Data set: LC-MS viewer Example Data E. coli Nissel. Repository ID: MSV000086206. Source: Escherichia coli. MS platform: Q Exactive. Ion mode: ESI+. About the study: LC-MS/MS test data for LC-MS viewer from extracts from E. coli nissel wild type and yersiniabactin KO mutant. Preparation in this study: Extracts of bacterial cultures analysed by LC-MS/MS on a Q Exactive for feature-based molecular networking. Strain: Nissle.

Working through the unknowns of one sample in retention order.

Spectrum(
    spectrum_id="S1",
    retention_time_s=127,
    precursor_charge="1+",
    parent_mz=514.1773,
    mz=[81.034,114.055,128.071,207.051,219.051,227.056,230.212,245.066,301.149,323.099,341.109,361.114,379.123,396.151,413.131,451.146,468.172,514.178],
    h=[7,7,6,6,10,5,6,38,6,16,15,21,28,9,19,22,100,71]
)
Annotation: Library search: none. Formula candidates: C19H32NO15+ (91% of fragment height); C20H36NO10S2+ (94% of fragment height). Under C19H32NO15+: assigned ions: 468.172 C18H30NO13+, 451.146 C18H27O13+, 396.151 C15H26NO11+, 379.123 C15H23O11+, 361.114 C15H21O10+, 341.109 C12H21O11+, 323.099 C12H19O10+, 301.149 C11H25O9+, 245.066 C10H13O7+, 230.212 C13H28NO2+, 227.056 C10H11O6+, 219.051 C8H11O7+, 128.071 C6H10NO2+, 114.055 C5H8NO2+, 81.034 C5H5O+. Neutral losses: CH2O2 to 468.172.

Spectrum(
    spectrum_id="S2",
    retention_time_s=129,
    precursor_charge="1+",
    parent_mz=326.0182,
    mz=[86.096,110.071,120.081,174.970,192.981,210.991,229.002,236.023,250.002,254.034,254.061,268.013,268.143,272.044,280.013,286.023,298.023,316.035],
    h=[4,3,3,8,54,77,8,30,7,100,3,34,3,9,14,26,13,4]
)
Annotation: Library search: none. Formula candidates: C9H12NO10S+ (82% of fragment height). Neutral losses: CO to 298.023, CH2O2 to 280.013.

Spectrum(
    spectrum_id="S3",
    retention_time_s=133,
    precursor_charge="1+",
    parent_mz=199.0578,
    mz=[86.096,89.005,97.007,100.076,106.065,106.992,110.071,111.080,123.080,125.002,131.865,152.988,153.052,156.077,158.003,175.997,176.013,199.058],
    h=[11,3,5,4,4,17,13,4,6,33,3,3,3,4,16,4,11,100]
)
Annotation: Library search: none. Formula: undetermined. Fragments with one fitting formula: 106.065 C7H8N+.

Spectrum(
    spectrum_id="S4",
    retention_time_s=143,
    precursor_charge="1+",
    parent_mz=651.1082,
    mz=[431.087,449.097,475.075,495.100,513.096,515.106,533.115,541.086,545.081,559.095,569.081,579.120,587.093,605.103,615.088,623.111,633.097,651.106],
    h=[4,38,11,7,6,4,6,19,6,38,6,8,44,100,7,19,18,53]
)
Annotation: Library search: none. Formula candidates: C23H28N2O18P+ (97% of fragment height). Neutral losses: H2O to 633.097, CO to 623.111, CH2O2 to 605.103, CH2O2 + H2O to 587.093.

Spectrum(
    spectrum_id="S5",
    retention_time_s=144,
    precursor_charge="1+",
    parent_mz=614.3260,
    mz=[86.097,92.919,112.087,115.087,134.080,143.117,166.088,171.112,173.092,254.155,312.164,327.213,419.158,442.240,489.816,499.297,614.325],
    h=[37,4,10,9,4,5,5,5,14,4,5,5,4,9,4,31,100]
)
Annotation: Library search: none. Formula: undetermined. Fragments with one fitting formula: 173.092 C7H13N2O3+, 115.087 C5H11N2O+, 112.087 C5H10N3+, 86.097 C5H12N+. Possible markers: 86.097 (leucine or isoleucine immonium).

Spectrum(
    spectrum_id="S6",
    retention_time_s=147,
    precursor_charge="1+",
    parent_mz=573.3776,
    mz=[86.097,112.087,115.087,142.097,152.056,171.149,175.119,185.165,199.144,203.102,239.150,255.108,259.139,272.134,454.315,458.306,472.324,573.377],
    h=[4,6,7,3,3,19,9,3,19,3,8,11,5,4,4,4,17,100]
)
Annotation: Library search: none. Formula: undetermined. Fragments with one fitting formula: 171.149 C9H19N2O+, 142.097 C6H12N3O+, 115.087 C5H11N2O+, 112.087 C5H10N3+, 86.097 C5H12N+. Possible markers: 86.097 (leucine or isoleucine immonium).

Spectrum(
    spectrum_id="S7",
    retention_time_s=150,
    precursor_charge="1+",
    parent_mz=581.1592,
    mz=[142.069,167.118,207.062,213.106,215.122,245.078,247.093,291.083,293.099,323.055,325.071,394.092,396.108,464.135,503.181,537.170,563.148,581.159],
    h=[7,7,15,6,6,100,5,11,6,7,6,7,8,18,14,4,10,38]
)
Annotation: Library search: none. Formula candidates: C29H29N2O9S+ (100% of fragment height). Fragments with one fitting formula: 167.118 C9H15N2O+.

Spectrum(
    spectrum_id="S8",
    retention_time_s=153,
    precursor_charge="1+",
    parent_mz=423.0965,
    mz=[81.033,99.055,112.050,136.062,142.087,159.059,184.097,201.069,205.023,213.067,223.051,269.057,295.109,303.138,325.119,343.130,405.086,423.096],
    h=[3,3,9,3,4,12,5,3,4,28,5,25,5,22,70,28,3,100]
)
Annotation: Likely S-acetylphosphopantotheine, CC(=O)SCCNC(=O)CCNC(=O)C(O)C(C)(C)COP(=O)(O)O (C13H25N2O8PS, [M+Na]+). Class: Carboxylic acids and derivatives. (p = 0.74).
Assigned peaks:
- m/z 423.096 C13H25N2NaO8PS+ (precursor)
- m/z 405.086 C13H23N2NaO7PS+ loss of H2O
- m/z 343.130 C13H24N2NaO5S+ loss of HPO3
- m/z 325.119 C13H22N2NaO4S+ loss of H3PO4
- m/z 295.109 C12H20N2NaO3S+
- m/z 201.069 C8H13N2O2S+
- m/z 184.097 C9H14NO3+
- m/z 159.059 C6H11N2OS+
- m/z 142.087 C7H12NO2+
- m/z 99.055 C4H7N2O+
- m/z 81.033 C5H5O+
Ranked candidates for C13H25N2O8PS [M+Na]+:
- S-acetylphosphopantotheine, CC(=O)SCCNC(=O)CCNC(=O)C(O)C(C)(C)COP(=O)(O)O, p=0.74
- other, p=0.26

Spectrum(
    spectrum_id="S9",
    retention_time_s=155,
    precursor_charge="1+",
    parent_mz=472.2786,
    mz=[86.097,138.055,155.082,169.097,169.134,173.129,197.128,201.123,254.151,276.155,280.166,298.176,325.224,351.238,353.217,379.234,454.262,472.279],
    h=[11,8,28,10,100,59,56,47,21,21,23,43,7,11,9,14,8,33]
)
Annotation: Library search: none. Formula: undetermined. Fragments with one fitting formula: 173.129 C8H17N2O2+, 169.134 C9H17N2O+, 155.082 C7H11N2O2+, 138.055 C7H8NO2+, 86.097 C5H12N+.

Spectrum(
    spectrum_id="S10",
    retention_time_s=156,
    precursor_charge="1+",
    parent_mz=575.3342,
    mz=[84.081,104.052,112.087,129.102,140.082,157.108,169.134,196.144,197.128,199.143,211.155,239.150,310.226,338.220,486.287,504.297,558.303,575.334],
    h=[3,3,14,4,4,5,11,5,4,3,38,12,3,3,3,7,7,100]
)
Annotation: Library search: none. Formula: undetermined. Fragments with one fitting formula: 169.134 C9H17N2O+, 157.108 C6H13N4O+, 140.082 C6H10N3O+, 129.102 C6H13N2O+, 112.087 C5H10N3+, 84.081 C5H10N+.

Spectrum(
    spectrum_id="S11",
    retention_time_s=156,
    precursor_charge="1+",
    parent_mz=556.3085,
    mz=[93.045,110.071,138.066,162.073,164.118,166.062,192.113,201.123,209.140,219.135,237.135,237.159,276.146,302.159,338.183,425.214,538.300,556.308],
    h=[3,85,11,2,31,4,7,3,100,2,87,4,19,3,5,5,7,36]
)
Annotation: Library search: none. Formula: undetermined. Fragments with one fitting formula: 164.118 C9H14N3+, 138.066 C6H8N3O+, 110.071 C5H8N3+. Possible markers: 110.071 (histidine immonium).

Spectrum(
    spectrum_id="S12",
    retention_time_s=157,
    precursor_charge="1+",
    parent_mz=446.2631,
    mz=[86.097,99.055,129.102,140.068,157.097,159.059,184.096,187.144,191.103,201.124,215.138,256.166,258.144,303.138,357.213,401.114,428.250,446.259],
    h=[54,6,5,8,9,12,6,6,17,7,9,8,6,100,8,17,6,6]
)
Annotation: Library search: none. Formula: undetermined. Fragments with one fitting formula: 157.097 C7H13N2O2+, 99.055 C4H7N2O+, 86.097 C5H12N+. Possible markers: 86.097 (leucine or isoleucine immonium).

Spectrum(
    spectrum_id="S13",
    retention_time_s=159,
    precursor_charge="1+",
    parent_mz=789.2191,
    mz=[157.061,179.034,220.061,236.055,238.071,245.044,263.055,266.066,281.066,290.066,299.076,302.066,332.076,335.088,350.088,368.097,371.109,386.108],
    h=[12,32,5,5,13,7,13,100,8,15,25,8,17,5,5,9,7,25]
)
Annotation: Likely formula C32H40N2O21 ([M+H]+, ion C32H41N2O21+). (p = 0.79).
Assigned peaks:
- m/z 386.108 C16H20NO10+
- m/z 371.109 C15H19N2O9+
- m/z 368.097 C16H18NO9+
- m/z 350.088 C16H16NO8+
- m/z 335.088 C15H15N2O7+
- m/z 332.076 C16H14NO7+
- m/z 302.066 C15H12NO6+
- m/z 299.076 C13H15O8+
- m/z 290.066 C14H12NO6+
- m/z 281.066 C13H13O7+
- m/z 266.066 C12H12NO6+
- m/z 263.055 C13H11O6+
- m/z 245.044 C13H9O5+
- m/z 238.071 C11H12NO5+
- m/z 236.055 C11H10NO5+
- m/z 220.061 C11H10NO4+
- m/z 179.034 C9H7O4+
- m/z 157.061 C6H9N2O3+
Ranked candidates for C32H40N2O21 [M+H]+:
- O=C(NC(COC(=O)C(CO)NC(=O)c1cc(C2OC(CO)C(O)C(O)C2O)cc(O)c1O)C(=O)O)c1cc(C2OC(CO)C(O)C(O)C2O)cc(O)c1O, p=0.47
- other, p=0.53

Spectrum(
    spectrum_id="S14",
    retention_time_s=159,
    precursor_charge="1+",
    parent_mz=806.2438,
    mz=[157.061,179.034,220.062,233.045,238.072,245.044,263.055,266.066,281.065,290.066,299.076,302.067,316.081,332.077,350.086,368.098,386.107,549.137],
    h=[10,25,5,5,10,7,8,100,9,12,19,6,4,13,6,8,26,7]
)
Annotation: Best ion formula, uncertain: C32H44N3O21+. (p = 0.69).
Assigned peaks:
- m/z 386.107 C16H20NO10+
- m/z 368.098 C16H18NO9+
- m/z 350.086 C16H16NO8+
- m/z 332.077 C16H14NO7+
- m/z 316.081 C16H14NO6+
- m/z 302.067 C15H12NO6+
- m/z 299.076 C13H15O8+
- m/z 290.066 C14H12NO6+
- m/z 281.065 C13H13O7+
- m/z 266.066 C12H12NO6+
- m/z 263.055 C13H11O6+
- m/z 238.072 C11H12NO5+
- m/z 233.045 C12H9O5+
- m/z 220.062 C11H10NO4+
- m/z 179.034 C9H7O4+
- m/z 157.061 C6H9N2O3+
Ranked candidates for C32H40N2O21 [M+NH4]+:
- O=C(NC(COC(=O)C(CO)NC(=O)c1cc(C2OC(CO)C(O)C(O)C2O)cc(O)c1O)C(=O)O)c1cc(C2OC(CO)C(O)C(O)C2O)cc(O)c1O, p=0.43
- other, p=0.57

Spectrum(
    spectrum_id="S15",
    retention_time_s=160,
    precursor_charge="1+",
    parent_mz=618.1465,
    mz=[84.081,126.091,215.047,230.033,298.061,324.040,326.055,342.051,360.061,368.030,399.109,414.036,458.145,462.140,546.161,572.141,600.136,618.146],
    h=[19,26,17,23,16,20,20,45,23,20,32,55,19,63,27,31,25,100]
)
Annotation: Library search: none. Formula candidates: C20H34N3O15P2+ (100% of fragment height). Neutral losses: H2O to 600.136, CH2O2 to 572.141. Fragments with one fitting formula: 126.091 C7H12NO+, 84.081 C5H10N+. Possible markers: 84.081 (lysine or pipecolate immonium).
